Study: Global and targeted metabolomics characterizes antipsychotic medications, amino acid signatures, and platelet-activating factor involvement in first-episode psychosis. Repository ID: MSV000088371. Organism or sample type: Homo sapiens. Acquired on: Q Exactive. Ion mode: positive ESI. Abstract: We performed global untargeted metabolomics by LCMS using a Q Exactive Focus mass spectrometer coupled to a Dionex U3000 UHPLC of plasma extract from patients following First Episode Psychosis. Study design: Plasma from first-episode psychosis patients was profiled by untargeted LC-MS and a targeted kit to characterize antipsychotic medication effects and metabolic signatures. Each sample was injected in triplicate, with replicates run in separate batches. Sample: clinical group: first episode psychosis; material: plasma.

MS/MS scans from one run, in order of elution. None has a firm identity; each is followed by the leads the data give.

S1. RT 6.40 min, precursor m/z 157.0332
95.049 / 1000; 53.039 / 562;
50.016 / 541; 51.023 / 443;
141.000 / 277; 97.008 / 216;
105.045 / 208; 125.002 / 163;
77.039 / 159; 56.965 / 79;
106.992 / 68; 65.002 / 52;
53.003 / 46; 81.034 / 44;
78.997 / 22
Low-mass fragments fit 95.049 C6H7O+, 77.039 C6H5+, 53.039 C4H5+, 51.023 C4H3+.

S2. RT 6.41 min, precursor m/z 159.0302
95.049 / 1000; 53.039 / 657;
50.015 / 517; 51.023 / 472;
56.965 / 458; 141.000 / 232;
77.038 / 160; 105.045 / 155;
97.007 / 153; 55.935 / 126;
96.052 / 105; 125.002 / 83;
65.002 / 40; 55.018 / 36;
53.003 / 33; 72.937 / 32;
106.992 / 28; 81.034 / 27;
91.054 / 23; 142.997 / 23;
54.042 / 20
Ion formula C6H8NO2S+; adduct and structure open. Class: Benzene and substituted derivatives. What was isolated is the M+1 isotope of that ion. Confidence 0.98.

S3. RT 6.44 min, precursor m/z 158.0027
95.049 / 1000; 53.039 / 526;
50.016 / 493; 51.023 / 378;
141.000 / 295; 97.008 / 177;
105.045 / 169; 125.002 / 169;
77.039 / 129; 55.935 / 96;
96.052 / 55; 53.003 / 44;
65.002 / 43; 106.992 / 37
Unassigned.

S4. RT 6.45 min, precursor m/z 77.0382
51.023 / 1000 <C4H3+ (C2H2 lost)>; 50.016 / 433 <C4H2+•>;
53.039 / 143; 77.039 / 111 <precursor>;
55.935 / 111; 53.003 / 82;
72.937 / 69; 56.965 / 23
Tentatively Phenol, Oc1ccccc1 (C6H6O, [M+H-H2O]+). Confidence 0.68.
Candidates for C6H6O [M+H-H2O]+, with the chance of each: Phenol, Oc1ccccc1 0.68 | not listed 0.32

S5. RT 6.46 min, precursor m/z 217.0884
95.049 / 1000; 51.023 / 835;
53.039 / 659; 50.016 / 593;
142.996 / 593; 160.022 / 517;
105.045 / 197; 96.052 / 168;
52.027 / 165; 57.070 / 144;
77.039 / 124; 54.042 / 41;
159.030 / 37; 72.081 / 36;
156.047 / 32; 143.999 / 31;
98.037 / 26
Low-mass fragments fit 95.049 C6H7O+, 57.070 C4H9+, 53.039 C4H5+, 51.023 C4H3+. Candidate ion formulas, none certain: C10H17O3S+, score 0.15.

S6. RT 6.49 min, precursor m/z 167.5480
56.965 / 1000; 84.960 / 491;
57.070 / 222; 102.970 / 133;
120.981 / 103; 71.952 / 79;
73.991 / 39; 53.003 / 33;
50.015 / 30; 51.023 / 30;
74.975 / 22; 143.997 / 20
Reads as inorganic or metal-containing ion. Confidence 0.80.

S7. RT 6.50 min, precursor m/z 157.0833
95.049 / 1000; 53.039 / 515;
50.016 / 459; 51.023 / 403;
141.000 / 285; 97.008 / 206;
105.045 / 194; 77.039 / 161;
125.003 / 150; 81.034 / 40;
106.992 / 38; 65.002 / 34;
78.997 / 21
Best ion formula, uncertain: C6H14NaO3+. The call may need more than this one scan.

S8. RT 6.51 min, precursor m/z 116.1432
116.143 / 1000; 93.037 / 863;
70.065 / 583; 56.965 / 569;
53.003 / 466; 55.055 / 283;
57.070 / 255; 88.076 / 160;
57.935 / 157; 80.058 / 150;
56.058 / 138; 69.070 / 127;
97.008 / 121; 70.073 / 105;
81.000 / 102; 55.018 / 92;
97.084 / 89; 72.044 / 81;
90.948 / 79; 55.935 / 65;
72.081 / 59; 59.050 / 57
Neutral losses: C3H9N to 57.070. Low-mass fragments fit 72.081 C4H10N+, 57.070 C4H9+.
